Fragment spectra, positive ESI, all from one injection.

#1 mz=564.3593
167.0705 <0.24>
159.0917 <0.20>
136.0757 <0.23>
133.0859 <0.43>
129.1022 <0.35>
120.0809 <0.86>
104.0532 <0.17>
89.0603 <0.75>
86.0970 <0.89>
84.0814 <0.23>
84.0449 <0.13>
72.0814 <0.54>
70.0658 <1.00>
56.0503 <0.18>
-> The ion is C24H54NO13+. This scan alone may not settle the call. (p = 0.95). Eluted at 2.8 min.
Peak assignments: 167.0705 = C9H11O3+; 133.0859 = C6H13O3+; 89.0603 = C4H9O2+

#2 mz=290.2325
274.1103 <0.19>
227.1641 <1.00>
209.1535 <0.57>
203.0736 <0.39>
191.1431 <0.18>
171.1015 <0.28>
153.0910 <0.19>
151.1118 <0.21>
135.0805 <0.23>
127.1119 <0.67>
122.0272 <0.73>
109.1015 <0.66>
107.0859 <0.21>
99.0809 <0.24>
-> Ion C15H32NO4+, likely [M+NH4]+ of C15H28O4; structure open. (p = 0.83). Eluted at 2.8 min.
Peak assignments: 227.1641 = C13H23O3+; 209.1535 = C13H21O2+; 191.1431 = C13H19O+; 153.0910 = C9H13O2+; 151.1118 = C10H15O+; 135.0805 = C9H11O+; 127.1119 = C8H15O+; 109.1015 = C8H13+; 107.0859 = C8H11+; 99.0809 = C6H11O+

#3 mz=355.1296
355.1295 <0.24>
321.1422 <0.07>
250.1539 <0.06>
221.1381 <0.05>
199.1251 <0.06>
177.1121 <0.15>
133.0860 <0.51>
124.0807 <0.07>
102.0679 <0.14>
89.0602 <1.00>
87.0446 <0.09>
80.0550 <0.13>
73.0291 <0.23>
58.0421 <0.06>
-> Ion C14H24N2NaO5S+, likely [M+Na]+ of C14H24N2O5S; structure open. Class: Carboxylic acids and derivatives. Another ion of the same compound would help confirm this. (p = 0.84). Eluted at 2.9 min.
Peak assignments: 355.1295 = C14H24N2NaO5S+ precursor; 321.1422 = C14H22N2NaO5+; 221.1381 = C10H21O5+; 199.1251 = C8H20N2NaS+; 177.1121 = C8H17O4+; 133.0860 = C6H13O3+; 89.0602 = C4H9O2+; 87.0446 = C4H7O2+; 73.0291 = C3H5O2+

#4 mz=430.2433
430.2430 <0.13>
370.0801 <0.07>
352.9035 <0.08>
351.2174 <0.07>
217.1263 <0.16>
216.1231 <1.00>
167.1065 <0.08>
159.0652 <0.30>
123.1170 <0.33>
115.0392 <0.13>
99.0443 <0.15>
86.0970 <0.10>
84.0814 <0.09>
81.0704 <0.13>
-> [M+H]+ of C21H35NO8, probably COC(=O)CCC(=O)OCCN1C(C)(C)CC(OC(=O)CCC(=O)OC)CC1(C)C. (p = 0.76). Eluted at 2.9 min.
Candidates for C21H35NO8 [M+H]+, with the chance of each: COC(=O)CCC(=O)OCCN1C(C)(C)CC(OC(=O)CCC(=O)OC)CC1(C)C (0.76); none of these (0.24)
Peak assignments: 430.2430 = C21H36NO8+ precursor; 351.2174 = C20H31O5+; 216.1231 = C10H18NO4+; 167.1065 = C10H15O2+; 159.0652 = C7H11O4+ from *CCOC(=O)CCC(=O)OC; 123.1170 = C9H15+; 115.0392 = C5H7O3+ from *C(=O)CCC(=O)OC; 99.0443 = C5H7O2+; 86.0970 = C5H12N+; 84.0814 = C5H10N+ tetrahydropyridinium (piperidine type); 81.0704 = C6H9+

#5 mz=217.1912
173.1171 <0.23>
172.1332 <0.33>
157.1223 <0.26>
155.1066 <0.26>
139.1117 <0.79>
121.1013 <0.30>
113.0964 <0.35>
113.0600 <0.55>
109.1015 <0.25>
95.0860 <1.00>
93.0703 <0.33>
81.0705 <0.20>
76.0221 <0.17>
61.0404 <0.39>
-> Tentative composition C11H25N2O2+. Another ion of the same compound would help confirm this. (p = 0.81). Eluted at 2.8 min.
Peak assignments: 172.1332 = C9H18NO2+; 157.1223 = C9H17O2+; 139.1117 = C9H15O+; 121.1013 = C9H13+; 113.0964 = C7H13O+; 113.0600 = C6H9O2+; 109.1015 = C8H13+; 95.0860 = C7H11+; 93.0703 = C7H9+; 81.0705 = C6H9+

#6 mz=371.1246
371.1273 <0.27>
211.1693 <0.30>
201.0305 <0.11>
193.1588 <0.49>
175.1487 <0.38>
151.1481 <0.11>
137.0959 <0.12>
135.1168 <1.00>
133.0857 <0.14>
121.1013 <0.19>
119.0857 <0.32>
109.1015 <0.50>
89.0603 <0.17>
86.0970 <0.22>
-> Ion C14H24N2NaO6S+, likely [M+Na]+ of C14H24N2O6S; structure open. Another ion of the same compound would help confirm this. (p = 0.83). Eluted at 2.9 min.
Peak assignments: 371.1273 = C14H24N2NaO6S+ precursor; 211.1693 = C13H23O2+; 193.1588 = C13H21O+; 175.1487 = C13H19+; 151.1481 = C11H19+; 137.0959 = C9H13O+; 135.1168 = C10H15+; 133.0857 = C6H13O3+; 121.1013 = C9H13+; 119.0857 = C9H11+; 109.1015 = C8H13+; 89.0603 = C4H9O2+; 86.0970 = C5H12N+

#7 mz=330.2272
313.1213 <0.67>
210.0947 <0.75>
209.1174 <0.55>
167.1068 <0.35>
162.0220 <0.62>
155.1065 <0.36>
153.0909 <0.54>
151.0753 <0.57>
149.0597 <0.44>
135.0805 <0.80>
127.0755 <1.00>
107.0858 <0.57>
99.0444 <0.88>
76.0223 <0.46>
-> Tentative composition C17H32NO5+. (p = 0.53). Eluted at 2.8 min.
Peak assignments: 167.1068 = C10H15O2+; 155.1065 = C9H15O2+; 153.0909 = C9H13O2+; 151.0753 = C9H11O2+; 149.0597 = C9H9O2+; 135.0805 = C9H11O+; 127.0755 = C7H11O2+; 107.0858 = C8H11+; 99.0444 = C5H7O2+

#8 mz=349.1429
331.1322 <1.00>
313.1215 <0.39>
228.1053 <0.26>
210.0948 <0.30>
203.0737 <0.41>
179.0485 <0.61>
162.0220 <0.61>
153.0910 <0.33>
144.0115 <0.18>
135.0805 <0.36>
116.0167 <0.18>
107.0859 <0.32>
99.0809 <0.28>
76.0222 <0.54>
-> Ion C14H25N2O6S+, likely [M+H]+ of C14H24N2O6S; structure open. Class: Carboxylic acids and derivatives. (p = 0.90). Eluted at 2.8 min.
Candidates for C14H24N2O6S [M+H]+, with the chance of each: CCCCCC(=O)C(CC(=O)O)SCC(N)C(=O)NCC(=O)O (in silico) (0.10); none of these (0.90)
Peak assignments: 331.1322 = C14H23N2O5S+; 313.1215 = C14H21N2O4S+; 228.1053 = C11H18NO2S+; 210.0948 = C11H16NOS+; 203.0737 = C9H15O3S+; 162.0220 = C5H8NO3S+; 153.0910 = C9H13O2+; 144.0115 = C5H6NO2S+; 135.0805 = C9H11O+; 116.0167 = C4H6NOS+; 107.0859 = C8H11+; 99.0809 = C6H11O+; 76.0222 = C2H6NS+

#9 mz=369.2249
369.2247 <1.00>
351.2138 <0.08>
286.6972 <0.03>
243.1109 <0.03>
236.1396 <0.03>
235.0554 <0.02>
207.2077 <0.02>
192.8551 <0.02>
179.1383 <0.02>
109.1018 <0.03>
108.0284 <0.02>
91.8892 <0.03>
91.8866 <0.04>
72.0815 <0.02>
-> Tentative composition C18H34NaO6+. This scan alone may not settle the call. Eluted at 2.7 min.

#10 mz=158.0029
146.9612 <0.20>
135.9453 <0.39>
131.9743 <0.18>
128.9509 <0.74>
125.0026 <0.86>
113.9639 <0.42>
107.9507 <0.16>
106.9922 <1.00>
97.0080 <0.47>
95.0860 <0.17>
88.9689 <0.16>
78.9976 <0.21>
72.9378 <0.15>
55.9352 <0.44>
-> Reads as iron adduct ion (FeC5H10O2+). This scan alone may not settle the call. (p = 0.95). Eluted at 2.8 min.

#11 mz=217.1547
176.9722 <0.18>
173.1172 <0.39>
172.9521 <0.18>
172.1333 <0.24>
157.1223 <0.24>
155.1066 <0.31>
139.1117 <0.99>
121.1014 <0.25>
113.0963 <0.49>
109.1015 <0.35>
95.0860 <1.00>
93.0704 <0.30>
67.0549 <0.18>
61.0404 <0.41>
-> Ion C10H21N2O3+, likely [M+H]+ of C10H20N2O3; structure open. This scan alone may not settle the call. (p = 0.74). Eluted at 2.8 min.
Peak assignments: 173.1172 = C9H17O3+; 172.1333 = C9H18NO2+; 157.1223 = C9H17O2+; 155.1066 = C9H15O2+; 139.1117 = C9H15O+; 121.1014 = C9H13+; 113.0963 = C7H13O+; 109.1015 = C8H13+; 95.0860 = C7H11+; 93.0704 = C7H9+; 67.0549 = C5H7+

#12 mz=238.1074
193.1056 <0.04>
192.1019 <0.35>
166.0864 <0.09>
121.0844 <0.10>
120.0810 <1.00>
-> [M+H]+ of C12H15NO4; best candidate, uncertain: N-lactoyl-phenylalanine, CC(O)C(=O)NC(Cc1ccccc1)C(=O)O. Class: Carboxylic acids and derivatives. (p = 0.59). Eluted at 2.8 min.
Candidates for C12H15NO4 [M+H]+, with the chance of each: N-lactoyl-phenylalanine, CC(O)C(=O)NC(Cc1ccccc1)C(=O)O (0.59); 3-hydroxypropionyl phenylalanine, O=C(CCO)NC(Cc1ccccc1)C(=O)O (0.07); none of these (0.34)
Peak assignments: 192.1019 = C11H14NO2+; 166.0864 = C9H12NO2+; 120.0810 = C8H10N+

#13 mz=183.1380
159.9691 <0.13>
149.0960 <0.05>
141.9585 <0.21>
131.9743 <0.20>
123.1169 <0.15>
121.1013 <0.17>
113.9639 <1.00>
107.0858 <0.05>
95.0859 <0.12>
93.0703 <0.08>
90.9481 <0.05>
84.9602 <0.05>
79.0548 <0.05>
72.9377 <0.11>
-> Ion C11H19O2+, likely [M+H]+ of C11H18O2; structure open. Some main peaks are unassigned, so the spectrum may be mixed. Eluted at 2.9 min.

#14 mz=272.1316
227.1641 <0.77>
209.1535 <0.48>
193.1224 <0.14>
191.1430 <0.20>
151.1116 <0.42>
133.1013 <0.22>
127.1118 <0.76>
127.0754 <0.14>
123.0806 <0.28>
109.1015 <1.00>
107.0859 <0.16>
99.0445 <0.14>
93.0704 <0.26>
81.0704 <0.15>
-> Tentative composition C13H22NO3S+. Another ion of the same compound would help confirm this. (p = 0.89). Eluted at 2.8 min.
Peak assignments: 209.1535 = C13H21O2+; 193.1224 = C12H17O2+; 191.1430 = C13H19O+; 151.1116 = C10H15O+; 133.1013 = C10H13+; 127.1118 = C8H15O+; 127.0754 = C7H11O2+; 123.0806 = C8H11O+; 109.1015 = C8H13+; 107.0859 = C8H11+; 99.0445 = C5H7O2+; 93.0704 = C7H9+; 81.0704 = C6H9+

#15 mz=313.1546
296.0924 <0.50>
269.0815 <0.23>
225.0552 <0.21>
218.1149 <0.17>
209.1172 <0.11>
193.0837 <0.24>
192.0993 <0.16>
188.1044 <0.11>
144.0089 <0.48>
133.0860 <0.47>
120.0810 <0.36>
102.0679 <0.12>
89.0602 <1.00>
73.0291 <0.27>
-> [M+H]+ of C18H20N2O3; probably Phe-Phe, NC(Cc1ccccc1)C(=O)NC(Cc1ccccc1)C(=O)O or a near isomer. Class: Carboxylic acids and derivatives. This scan alone may not settle the call. (p = 0.72). Eluted at 2.8 min.
Candidates for C18H20N2O3 [M+H]+, with the chance of each: Phe-Phe, NC(Cc1ccccc1)C(=O)NC(Cc1ccccc1)C(=O)O (0.72); none of these (0.28)
Peak assignments: 225.0552 = C14H9O3+; 209.1172 = C12H17O3+; 120.0810 = C8H10N+; 73.0291 = C3H5O2+

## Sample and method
Sample origin: Homo sapiens
Acquired on: Q Exactive
Study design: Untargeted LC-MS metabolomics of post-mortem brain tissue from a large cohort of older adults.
Sample: material: brain tissue
Study: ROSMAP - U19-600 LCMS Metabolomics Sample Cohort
